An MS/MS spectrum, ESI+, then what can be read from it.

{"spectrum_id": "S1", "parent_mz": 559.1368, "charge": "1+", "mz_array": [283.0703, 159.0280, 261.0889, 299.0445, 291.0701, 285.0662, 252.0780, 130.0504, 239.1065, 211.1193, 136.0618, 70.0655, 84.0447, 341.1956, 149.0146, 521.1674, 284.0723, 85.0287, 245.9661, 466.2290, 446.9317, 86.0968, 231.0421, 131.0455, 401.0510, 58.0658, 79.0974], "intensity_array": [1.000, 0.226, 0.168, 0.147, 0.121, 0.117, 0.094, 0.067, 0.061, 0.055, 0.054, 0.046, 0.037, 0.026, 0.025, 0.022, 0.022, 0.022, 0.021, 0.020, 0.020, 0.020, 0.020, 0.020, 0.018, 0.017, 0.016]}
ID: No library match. Formula: undetermined. Retention 40 s.

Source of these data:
Organism: Mus musculus
Mass spectrometer: Q Exactive
Preparation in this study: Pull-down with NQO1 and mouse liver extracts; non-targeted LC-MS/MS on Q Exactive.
Study design: Functional metabolomics screen for NQO1 substrates using pull-down assays of recombinant NQO1 with mouse liver extracts. Runs include pull-downs, control pull-downs, blanks and pooled QC samples.
This injection: material: liver extract
Title: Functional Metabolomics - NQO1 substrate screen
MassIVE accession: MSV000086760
